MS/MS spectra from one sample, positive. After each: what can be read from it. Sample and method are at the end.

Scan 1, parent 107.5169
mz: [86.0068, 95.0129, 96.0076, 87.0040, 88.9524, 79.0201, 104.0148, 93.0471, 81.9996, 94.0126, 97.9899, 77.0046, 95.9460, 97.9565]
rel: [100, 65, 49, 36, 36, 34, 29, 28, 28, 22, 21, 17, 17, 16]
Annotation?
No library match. No formula scored well. Elutes at 14.9 min.

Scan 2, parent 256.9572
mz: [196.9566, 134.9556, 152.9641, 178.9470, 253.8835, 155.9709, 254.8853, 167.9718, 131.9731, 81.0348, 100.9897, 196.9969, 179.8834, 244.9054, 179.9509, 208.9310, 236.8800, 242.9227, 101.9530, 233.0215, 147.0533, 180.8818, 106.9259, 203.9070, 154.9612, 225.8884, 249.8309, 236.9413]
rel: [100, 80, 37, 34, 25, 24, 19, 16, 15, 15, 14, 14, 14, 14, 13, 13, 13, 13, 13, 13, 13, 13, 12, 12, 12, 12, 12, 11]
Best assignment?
Ion formula probably C6H7N2NaO2PS2+. Elutes at 15.0 min.

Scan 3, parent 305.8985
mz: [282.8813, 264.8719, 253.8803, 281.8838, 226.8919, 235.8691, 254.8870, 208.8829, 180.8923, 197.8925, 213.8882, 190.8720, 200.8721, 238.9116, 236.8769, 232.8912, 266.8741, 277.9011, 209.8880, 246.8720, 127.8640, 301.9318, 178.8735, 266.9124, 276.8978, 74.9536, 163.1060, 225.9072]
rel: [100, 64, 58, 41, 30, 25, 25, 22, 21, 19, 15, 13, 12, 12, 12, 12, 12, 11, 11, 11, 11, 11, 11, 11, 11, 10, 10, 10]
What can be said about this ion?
Reads as inorganic or metal-containing ion. Elutes at 15.0 min.

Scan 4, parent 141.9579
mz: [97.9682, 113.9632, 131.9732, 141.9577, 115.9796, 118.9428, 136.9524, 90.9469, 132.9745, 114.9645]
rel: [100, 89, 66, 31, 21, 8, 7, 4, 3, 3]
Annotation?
Reads as inorganic or metal-containing ion. Elutes at 14.9 min.

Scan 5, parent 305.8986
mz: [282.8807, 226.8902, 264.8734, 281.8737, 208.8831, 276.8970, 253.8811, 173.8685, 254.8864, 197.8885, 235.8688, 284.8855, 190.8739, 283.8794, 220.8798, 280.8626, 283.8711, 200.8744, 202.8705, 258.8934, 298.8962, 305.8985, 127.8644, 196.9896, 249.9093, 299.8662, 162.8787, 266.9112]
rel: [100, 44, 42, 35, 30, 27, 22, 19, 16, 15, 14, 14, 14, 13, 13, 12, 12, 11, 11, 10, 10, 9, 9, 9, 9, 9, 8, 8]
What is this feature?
Reads as inorganic or metal-containing ion. Elutes at 14.9 min.

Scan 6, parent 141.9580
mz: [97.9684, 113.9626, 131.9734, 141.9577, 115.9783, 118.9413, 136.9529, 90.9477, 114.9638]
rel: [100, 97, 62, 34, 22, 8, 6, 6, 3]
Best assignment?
Reads as inorganic or metal-containing ion. Elutes at 14.9 min.

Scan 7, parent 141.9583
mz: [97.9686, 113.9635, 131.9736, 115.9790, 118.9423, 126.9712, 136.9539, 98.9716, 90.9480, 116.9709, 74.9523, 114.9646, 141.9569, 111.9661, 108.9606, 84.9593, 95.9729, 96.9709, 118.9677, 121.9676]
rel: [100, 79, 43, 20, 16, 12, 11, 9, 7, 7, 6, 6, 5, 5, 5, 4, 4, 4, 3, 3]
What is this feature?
Reads as inorganic or metal-containing ion. Elutes at 14.9 min.

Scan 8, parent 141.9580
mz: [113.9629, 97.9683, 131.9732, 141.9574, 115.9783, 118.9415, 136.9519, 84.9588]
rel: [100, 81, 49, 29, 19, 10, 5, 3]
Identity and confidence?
Reads as inorganic or metal-containing ion. Elutes at 14.9 min.

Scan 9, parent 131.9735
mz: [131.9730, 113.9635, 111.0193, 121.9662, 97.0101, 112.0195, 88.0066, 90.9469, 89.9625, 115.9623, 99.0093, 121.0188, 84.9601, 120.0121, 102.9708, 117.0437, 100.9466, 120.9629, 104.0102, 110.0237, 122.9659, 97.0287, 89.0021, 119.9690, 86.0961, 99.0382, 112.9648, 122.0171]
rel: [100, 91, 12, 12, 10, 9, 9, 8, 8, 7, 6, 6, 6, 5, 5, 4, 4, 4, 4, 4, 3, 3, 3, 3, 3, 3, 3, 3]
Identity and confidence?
Reads as inorganic or metal-containing ion. Elutes at 14.9 min.

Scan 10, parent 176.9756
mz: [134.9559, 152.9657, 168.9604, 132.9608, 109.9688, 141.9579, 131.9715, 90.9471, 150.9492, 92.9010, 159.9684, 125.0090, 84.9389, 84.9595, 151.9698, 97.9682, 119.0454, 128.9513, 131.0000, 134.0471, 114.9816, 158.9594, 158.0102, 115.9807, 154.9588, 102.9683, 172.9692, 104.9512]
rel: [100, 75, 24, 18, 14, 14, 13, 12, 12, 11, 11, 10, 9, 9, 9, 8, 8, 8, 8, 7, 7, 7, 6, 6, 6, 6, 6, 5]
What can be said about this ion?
Reads as inorganic or metal-containing ion. Elutes at 15.0 min.

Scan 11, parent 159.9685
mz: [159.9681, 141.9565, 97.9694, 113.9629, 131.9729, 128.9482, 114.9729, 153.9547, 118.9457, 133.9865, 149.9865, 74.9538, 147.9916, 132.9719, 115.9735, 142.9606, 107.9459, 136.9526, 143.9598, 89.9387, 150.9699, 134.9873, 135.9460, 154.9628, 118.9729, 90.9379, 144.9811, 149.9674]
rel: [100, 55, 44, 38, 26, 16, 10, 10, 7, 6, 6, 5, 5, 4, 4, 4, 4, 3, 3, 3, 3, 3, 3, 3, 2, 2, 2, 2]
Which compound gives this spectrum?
Reads as inorganic or metal-containing ion. Elutes at 14.9 min.

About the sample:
Organism: Mus musculus
Acquired on: maXis
Data set: CalTech murine model autism study
Tags: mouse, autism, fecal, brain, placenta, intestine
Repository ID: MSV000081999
